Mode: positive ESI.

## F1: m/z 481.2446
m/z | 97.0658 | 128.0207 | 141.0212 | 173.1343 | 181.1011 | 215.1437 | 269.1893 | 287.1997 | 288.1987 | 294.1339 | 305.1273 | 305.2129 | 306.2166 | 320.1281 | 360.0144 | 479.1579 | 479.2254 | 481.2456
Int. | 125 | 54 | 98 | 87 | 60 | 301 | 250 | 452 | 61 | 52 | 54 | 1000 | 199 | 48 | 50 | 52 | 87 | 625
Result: Losses from the precursor: C6H8O6 to 305.2129. Likely formula C25H36O9 ([M+H]+, ion C25H37O9+). Class: Steroids and steroid derivatives. This scan alone may not settle the call. RT 274 s.

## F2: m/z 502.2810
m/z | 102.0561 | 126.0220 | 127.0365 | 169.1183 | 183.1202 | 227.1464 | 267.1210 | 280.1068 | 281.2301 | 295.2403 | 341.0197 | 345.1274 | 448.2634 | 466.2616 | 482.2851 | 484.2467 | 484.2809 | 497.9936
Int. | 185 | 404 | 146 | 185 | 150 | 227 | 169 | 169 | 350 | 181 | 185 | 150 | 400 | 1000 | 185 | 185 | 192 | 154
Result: Losses from the precursor: 2 H2O to 466.2616. [M+H]+ of C25H43NO7S; a weak lead is CC(CC(=O)NCCS(=O)(=O)O)C1CCC2C3C(O)CC4CC(O)CCC4(C)C3CC(O)C12C or something close to it. This scan alone may not settle the call. RT 279 s.
Structure candidates for C25H43NO7S [M+H]+, most likely first: CC(CC(=O)NCCS(=O)(=O)O)C1CCC2C3C(O)CC4CC(O)CCC4(C)C3CC(O)C12C: 9% | CC12CCC(O)CC1CC(O)C1C2CC(O)C2(C)C(CCCC(=O)NCCS(=O)(=O)O)CCC12: 3% | something else: 88%

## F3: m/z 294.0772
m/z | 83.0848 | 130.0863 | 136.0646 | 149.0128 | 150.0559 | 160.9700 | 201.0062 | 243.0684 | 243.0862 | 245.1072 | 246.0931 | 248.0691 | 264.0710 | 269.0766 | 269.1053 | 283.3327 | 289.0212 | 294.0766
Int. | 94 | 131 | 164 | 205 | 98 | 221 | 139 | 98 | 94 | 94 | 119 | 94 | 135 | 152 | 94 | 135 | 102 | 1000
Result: Fragments with one fitting formula: 83.0848 C6H11+. RT 280 s.

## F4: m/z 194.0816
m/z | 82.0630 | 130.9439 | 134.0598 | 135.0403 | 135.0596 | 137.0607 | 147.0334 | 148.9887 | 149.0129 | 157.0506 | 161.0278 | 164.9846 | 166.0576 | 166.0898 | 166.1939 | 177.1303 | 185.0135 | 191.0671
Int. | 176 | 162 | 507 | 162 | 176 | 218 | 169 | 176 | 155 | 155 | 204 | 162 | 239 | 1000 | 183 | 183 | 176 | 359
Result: Losses from the precursor: C2H4O2 to 134.0598. Ion formula probably C10H12NO3+. RT 288 s.

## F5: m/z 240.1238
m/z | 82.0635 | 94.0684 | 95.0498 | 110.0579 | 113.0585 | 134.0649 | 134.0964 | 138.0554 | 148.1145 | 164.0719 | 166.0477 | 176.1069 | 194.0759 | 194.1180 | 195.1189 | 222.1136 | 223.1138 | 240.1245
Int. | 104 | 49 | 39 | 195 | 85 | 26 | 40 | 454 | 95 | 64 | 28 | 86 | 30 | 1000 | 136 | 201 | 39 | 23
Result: Losses from the precursor: H2O to 222.1136, CH2O2 to 194.1180. Likely formula C12H17NO4 ([M+H]+, ion C12H18NO4+). This scan alone may not settle the call. RT 291 s.

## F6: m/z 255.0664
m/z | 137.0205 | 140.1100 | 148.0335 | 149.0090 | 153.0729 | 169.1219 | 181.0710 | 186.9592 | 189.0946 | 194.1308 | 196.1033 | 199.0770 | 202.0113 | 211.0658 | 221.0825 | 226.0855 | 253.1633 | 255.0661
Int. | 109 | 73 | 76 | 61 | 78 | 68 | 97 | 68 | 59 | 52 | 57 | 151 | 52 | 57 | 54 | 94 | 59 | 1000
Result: Ion formula probably C15H11O4+. This scan alone may not settle the call. RT 294 s.

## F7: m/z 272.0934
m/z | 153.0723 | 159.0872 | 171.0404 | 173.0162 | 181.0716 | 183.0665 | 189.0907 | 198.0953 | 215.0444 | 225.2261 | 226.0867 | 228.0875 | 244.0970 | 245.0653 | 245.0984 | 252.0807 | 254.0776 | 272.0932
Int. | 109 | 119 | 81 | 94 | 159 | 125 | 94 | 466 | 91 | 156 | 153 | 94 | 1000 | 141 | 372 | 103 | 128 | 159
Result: Losses from the precursor: CH2O2 to 226.0867. Likely formula C15H13NO4 ([M+H]+, ion C15H14NO4+). RT 295 s.

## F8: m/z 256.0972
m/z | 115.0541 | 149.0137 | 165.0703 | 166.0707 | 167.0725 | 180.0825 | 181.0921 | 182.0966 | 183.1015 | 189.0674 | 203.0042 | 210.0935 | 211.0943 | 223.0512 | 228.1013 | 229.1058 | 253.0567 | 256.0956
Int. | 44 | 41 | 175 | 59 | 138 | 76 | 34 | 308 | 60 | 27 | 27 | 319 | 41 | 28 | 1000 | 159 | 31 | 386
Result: Losses from the precursor: CO to 228.1013, C2H2O3 to 182.0966. Likely formula C15H13NO3 ([M+H]+, ion C15H14NO3+). This scan alone may not settle the call. RT 297 s.

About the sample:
Source: Mus musculus
Instrument: maXis
This injection: material: liver; treatment: poly I:C, no Streptococcus
Title: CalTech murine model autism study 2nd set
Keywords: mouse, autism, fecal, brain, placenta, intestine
